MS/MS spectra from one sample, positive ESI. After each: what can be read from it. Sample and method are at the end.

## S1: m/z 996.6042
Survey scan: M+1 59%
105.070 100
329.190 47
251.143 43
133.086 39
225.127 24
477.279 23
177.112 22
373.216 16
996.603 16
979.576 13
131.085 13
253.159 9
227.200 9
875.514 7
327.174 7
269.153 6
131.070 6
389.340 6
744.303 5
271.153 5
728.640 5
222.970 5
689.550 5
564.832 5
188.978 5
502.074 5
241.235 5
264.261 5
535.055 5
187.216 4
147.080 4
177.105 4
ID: Neutral losses: NH3 to 979.576. Low-mass fragments fit 131.085 C10H11+, 131.070 C6H11O3+, 105.070 C8H9+. It comes off at 2.0 min. CE 35.

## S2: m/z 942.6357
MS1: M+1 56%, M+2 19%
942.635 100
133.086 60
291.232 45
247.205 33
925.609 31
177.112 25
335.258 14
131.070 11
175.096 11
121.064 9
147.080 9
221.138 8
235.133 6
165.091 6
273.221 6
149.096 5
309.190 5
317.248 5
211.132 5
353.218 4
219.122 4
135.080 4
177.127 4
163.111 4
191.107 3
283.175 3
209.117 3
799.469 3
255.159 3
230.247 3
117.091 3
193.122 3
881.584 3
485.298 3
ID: [M+NH4]+ of C47H88O17; a weak lead is CCCCCCCCCc1ccc(OCCOCCOCCOCCOCCOCCOCCOCCOCCOCCOCCOCCOCCOCCOCCOCCO)cc1 or something close to it. Estimated probability 0.50. It comes off at 2.1 min. CE 35.
Annotated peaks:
117.091 C6H13O2+
121.064 C8H9O+
131.070 C6H11O3+
135.080 C9H11O+
147.080 C10H11O+
149.096 C10H13O+
163.111 C11H15O+
165.091 C10H13O2+
175.096 C8H15O4+
177.127 C12H17O+
191.107 C12H15O2+
193.122 C12H17O2+
209.117 C12H17O3+
211.132 C12H19O3+
219.122 C10H19O5+
221.138 C10H21O5+
230.247 C14H32NO+
235.133 C14H19O3+
247.205 C17H27O+
255.159 C14H23O4+
273.221 C19H29O+
283.175 C12H27O7+
291.232 C19H31O2+
309.190 C14H29O7+
317.248 C21H33O2+
335.258 C21H35O3+
353.218 C16H33O8+
799.469 C38H71O17+
881.584 C45H85O16+ (C2H7NO lost)
925.609 C47H89O17+ (NH3 lost)
942.635 precursor
Possible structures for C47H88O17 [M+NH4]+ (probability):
CCCCCCCCCc1ccc(OCCOCCOCCOCCOCCOCCOCCOCCOCCOCCOCCOCCOCCOCCOCCOCCO)cc1, p=19%
CCCCCC(C)(CC)c1ccc(OCCOCCOCCOCCOCCOCCOCCOCCOCCOCCOCCOCCOCCOCCOCCOCCO)cc1, p=5%
CCCCCCC(C)(C)c1ccc(OCCOCCOCCOCCOCCOCCOCCOCCOCCOCCOCCOCCOCCOCCOCCOCCO)cc1, p=4%
CCCC(C)(CC(C)C)c1ccc(OCCOCCOCCOCCOCCOCCOCCOCCOCCOCCOCCOCCOCCOCCOCCOCCO)cc1, p=3%
not listed, p=69%

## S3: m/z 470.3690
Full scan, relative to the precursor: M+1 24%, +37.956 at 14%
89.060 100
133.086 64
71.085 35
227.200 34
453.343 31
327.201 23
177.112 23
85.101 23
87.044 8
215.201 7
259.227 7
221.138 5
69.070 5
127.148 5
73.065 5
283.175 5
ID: [M+NH4]+ of C23H48O8; best candidate, uncertain: CCCCCCCCCOCCOCCOCCOCCOCCOCCOCCO. Likely class: Organooxygen compounds. Estimated probability 0.60. It comes off at 2.1 min. CE 35.
Annotated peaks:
69.070 C5H9+
71.085 C5H11+
73.065 C4H9O+
85.101 C6H13+
87.044 C4H7O2+
89.060 C4H9O2+
127.148 C9H19+
215.201 C13H27O2+
221.138 C10H21O5+
227.200 C14H27O2+
283.175 C12H27O7+
327.201 C14H31O8+
453.343 C23H49O8+ (NH3 lost)
Possible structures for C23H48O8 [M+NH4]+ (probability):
CCCCCCCCCOCCOCCOCCOCCOCCOCCOCCO, p=60%
not listed, p=40%

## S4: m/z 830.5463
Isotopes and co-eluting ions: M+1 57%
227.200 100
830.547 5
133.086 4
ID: Tentative composition C40H80NO16+. Estimated probability 0.65. It comes off at 2.1 min. CE 35.
Annotated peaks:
227.200 C14H27O2+
830.547 precursor

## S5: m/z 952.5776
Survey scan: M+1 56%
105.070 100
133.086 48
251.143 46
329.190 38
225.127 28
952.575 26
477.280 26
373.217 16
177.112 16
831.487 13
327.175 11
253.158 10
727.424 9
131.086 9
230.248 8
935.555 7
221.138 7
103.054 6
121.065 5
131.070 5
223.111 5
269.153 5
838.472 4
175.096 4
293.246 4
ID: Low-mass fragments fit 131.086 C10H11+, 131.070 C6H11O3+, 121.065 C8H9O+, 105.070 C8H9+, 103.054 C8H7+. It comes off at 2.1 min. CE 35.

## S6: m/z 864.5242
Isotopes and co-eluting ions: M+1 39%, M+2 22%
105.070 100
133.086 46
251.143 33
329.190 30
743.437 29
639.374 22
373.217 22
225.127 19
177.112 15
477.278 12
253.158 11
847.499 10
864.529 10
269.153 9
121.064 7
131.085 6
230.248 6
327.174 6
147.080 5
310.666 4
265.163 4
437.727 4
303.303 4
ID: Neutral losses: NH3 to 847.499. Low-mass fragments fit 131.085 C10H11+, 121.064 C8H9O+, 105.070 C8H9+. It comes off at 2.1 min. CE 35.

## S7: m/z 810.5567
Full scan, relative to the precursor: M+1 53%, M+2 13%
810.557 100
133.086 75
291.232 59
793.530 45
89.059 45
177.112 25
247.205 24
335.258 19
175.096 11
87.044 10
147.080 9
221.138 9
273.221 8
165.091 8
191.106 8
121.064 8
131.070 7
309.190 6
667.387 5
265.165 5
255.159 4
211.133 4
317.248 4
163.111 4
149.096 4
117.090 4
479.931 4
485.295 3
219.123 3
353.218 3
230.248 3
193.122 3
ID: [M+NH4]+ of C41H76O14; a weak lead is CCCCCCCCCc1ccc(OCCOCCOCCOCCOCCOCCOCCOCCOCCOCCOCCOCCOCCO)cc1 or something close to it. Estimated probability 0.52. It comes off at 2.1 min. CE 35.
Annotated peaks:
87.044 C4H7O2+
89.059 C4H9O2+
117.090 C6H13O2+
121.064 C8H9O+
131.070 C6H11O3+
147.080 C10H11O+
149.096 C10H13O+
163.111 C11H15O+
165.091 C10H13O2+
175.096 C8H15O4+
191.106 C12H15O2+
193.122 C12H17O2+
211.133 C12H19O3+
219.123 C10H19O5+
221.138 C10H21O5+
230.248 C14H32NO+
247.205 C17H27O+
255.159 C14H23O4+
265.165 C12H25O6+
273.221 C19H29O+
291.232 C19H31O2+
309.190 C14H29O7+
317.248 C21H33O2+
335.258 C21H35O3+
485.295 C22H45O11+
667.387 C32H59O14+
793.530 C41H77O14+ (NH3 lost)
810.557 precursor
Possible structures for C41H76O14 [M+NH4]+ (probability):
CCCCCCCCCc1ccc(OCCOCCOCCOCCOCCOCCOCCOCCOCCOCCOCCOCCOCCO)cc1, p=23%
CCCCCCC(C)(C)c1ccc(OCCOCCOCCOCCOCCOCCOCCOCCOCCOCCOCCOCCOCCO)cc1, p=5%
CCC(C)CCC(CC)c1ccc(OCCOCCOCCOCCOCCOCCOCCOCCOCCOCCOCCOCCOCCO)cc1, p=5%
CCCCCC(C)(CC)c1ccc(OCCOCCOCCOCCOCCOCCOCCOCCOCCOCCOCCOCCOCCO)cc1, p=3%
not listed, p=64%

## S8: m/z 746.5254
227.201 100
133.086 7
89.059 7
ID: Low-mass fragments fit 89.059 C4H9O2+. It comes off at 2.1 min. CE 35.

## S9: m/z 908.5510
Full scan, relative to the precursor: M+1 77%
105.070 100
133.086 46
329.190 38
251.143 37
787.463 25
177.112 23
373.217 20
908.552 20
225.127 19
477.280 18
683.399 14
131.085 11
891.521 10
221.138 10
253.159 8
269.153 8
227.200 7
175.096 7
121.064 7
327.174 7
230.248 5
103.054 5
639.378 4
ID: Neutral losses: NH3 to 891.521. Low-mass fragments fit 131.085 C10H11+, 121.064 C8H9O+, 105.070 C8H9+. It comes off at 2.1 min. CE 35.

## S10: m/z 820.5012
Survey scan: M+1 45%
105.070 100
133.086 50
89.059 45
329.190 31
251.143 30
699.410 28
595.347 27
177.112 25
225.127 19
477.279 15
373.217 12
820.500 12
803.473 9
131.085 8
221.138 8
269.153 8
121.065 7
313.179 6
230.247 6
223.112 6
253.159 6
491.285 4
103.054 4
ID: Low-mass fragments fit 131.085 C10H11+, 121.065 C8H9O+, 105.070 C8H9+, 89.059 C4H9O2+. Commonly read as 89.059 (polyethylene glycol unit), though other structures fit. It comes off at 2.1 min. CE 35.

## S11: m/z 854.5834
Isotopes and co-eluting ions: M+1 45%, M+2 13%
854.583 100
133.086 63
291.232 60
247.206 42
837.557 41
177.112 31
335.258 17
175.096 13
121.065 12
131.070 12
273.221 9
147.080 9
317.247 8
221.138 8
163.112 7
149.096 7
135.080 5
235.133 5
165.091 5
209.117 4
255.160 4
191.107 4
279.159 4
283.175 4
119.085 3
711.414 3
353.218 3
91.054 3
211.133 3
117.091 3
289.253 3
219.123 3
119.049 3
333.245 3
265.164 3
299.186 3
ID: [M+NH4]+ of C43H80O15; a weak lead is CCCCCCCCCc1ccc(OCCOCCOCCOCCOCCOCCOCCOCCOCCOCCOCCOCCOCCOCCO)cc1 or something close to it. Estimated probability 0.51. It comes off at 2.1 min. CE 35.
Annotated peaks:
91.054 C7H7+
117.091 C6H13O2+
119.049 C8H7O+
119.085 C9H11+
121.065 C8H9O+
131.070 C6H11O3+
135.080 C9H11O+
147.080 C10H11O+
149.096 C10H13O+
163.112 C11H15O+
165.091 C10H13O2+
175.096 C8H15O4+
191.107 C12H15O2+
209.117 C12H17O3+
211.133 C12H19O3+
219.123 C10H19O5+
221.138 C10H21O5+
235.133 C14H19O3+
247.206 C17H27O+
255.160 C14H23O4+
265.164 C12H25O6+
273.221 C19H29O+
279.159 C16H23O4+
283.175 C12H27O7+
289.253 C20H33O+
291.232 C19H31O2+
317.247 C21H33O2+
335.258 C21H35O3+
353.218 C16H33O8+
711.414 C34H63O15+
837.557 C43H81O15+ (NH3 lost)
854.583 precursor
Possible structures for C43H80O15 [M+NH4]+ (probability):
CCCCCCCCCc1ccc(OCCOCCOCCOCCOCCOCCOCCOCCOCCOCCOCCOCCOCCOCCO)cc1, p=23%
CCC(C)CCC(CC)c1ccc(OCCOCCOCCOCCOCCOCCOCCOCCOCCOCCOCCOCCOCCOCCO)cc1, p=4%
CCCCCCC(C)(C)c1ccc(OCCOCCOCCOCCOCCOCCOCCOCCOCCOCCOCCOCCOCCOCCO)cc1, p=3%
not listed, p=70%

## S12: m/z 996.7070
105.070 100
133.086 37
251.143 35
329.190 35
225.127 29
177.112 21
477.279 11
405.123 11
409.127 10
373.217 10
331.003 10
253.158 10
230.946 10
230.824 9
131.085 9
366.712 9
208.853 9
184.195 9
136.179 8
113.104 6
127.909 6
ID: Low-mass fragments fit 131.085 C10H11+, 105.070 C8H9+. It comes off at 2.1 min. CE 35.

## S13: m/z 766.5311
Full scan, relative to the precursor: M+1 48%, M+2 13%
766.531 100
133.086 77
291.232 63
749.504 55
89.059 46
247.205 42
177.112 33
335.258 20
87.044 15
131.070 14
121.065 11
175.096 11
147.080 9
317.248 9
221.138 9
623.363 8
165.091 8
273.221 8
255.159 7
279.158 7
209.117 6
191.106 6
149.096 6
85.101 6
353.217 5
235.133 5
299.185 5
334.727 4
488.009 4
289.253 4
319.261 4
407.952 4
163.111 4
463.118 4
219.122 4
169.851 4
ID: Tentative composition C39H76NO13+. Estimated probability 0.59. It comes off at 2.1 min. CE 35.
Annotated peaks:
85.101 C6H13+
87.044 C4H7O2+
89.059 C4H9O2+
121.065 C8H9O+
131.070 C6H11O3+
147.080 C10H11O+
149.096 C10H13O+
163.111 C11H15O+
165.091 C10H13O2+
175.096 C8H15O4+
191.106 C12H15O2+
209.117 C12H17O3+
219.122 C10H19O5+
221.138 C10H21O5+
235.133 C14H19O3+
247.205 C17H27O+
255.159 C14H23O4+
273.221 C19H29O+
279.158 C16H23O4+
289.253 C20H33O+
291.232 C19H31O2+
299.185 C16H27O5+
317.248 C21H33O2+
335.258 C21H35O3+
353.217 C16H33O8+
623.363 C30H55O13+
749.504 C39H73O13+ (NH3 lost)
766.531 precursor
Possible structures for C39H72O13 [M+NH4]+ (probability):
CCCCCCCCCc1ccc(OCCOCCOCCOCCOCCOCCOCCOCCOCCOCCOCCOCCO)cc1, p=48%
not listed, p=52%

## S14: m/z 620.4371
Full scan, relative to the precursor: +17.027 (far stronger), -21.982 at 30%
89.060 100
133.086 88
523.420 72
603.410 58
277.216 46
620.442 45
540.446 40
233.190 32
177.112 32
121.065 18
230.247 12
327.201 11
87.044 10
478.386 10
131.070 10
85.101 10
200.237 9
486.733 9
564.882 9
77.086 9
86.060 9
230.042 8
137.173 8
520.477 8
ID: Tentative composition C32H62NO10+. Estimated probability 0.67. It comes off at 2.1 min. CE 35.
Annotated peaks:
85.101 C6H13+
87.044 C4H7O2+
89.060 C4H9O2+
121.065 C8H9O+
131.070 C6H11O3+
200.237 C13H30N+
230.247 C14H32NO+
233.190 C16H25O+
277.216 C18H29O2+
327.201 C14H31O8+
478.386 C29H52NO4+
523.420 C28H59O8+ (C4H3NO2 lost)
603.410 C32H59O10+ (NH3 lost)
620.442 precursor
Possible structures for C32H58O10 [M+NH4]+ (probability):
Igepal CA, CC(C)(C)CC(C)(C)c1ccc(OCCOCCOCCOCCOCCOCCOCCOCCOCCO)cc1, p=49%
CCCCCCCCc1ccc(OCCOCCOCCOCCOCCOCCOCCOCCOCCO)cc1, p=4%
not listed, p=47%

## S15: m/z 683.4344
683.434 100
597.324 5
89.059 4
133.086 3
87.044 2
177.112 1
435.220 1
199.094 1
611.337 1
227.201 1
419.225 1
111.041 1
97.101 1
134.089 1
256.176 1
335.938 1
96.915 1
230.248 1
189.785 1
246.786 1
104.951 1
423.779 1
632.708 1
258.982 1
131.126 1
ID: Low-mass fragments fit 97.101 C7H13+, 89.059 C4H9O2+, 87.044 C4H7O2+. Commonly read as 89.059 (polyethylene glycol unit), though other structures fit. The spectrum may be mixed. It comes off at 2.1 min. CE 35.

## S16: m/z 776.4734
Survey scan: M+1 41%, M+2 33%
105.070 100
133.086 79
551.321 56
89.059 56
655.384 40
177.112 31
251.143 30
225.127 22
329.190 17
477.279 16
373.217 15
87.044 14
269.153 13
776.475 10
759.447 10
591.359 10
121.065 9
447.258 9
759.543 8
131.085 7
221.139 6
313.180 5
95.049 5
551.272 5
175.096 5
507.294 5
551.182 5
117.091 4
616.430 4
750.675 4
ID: Neutral losses: NH3 to 759.447. Low-mass fragments fit 131.085 C10H11+, 121.065 C8H9O+, 105.070 C8H9+, 95.049 C6H7O+, 89.059 C4H9O2+, 87.044 C4H7O2+. Commonly read as 89.059 (polyethylene glycol unit), though other structures fit. It comes off at 2.1 min. CE 35.

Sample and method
Organism or sample type: Homo sapiens
Acquired on: Obitrap ID-X Tribrid
Study design: Human tibial bone from four body donors was sampled fresh and again after skeletonisation outdoors at several post-mortem intervals. Metabolomics and lipidomics were run to find markers that separate fresh from decomposed bone and estimate the post-mortem interval.
Method: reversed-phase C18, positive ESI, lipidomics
Decomposition stage: Fresh
Time: 2-10 days (fresh, pre-placement)
Material: tibial bone
Clinical group: deceased body donor
Study: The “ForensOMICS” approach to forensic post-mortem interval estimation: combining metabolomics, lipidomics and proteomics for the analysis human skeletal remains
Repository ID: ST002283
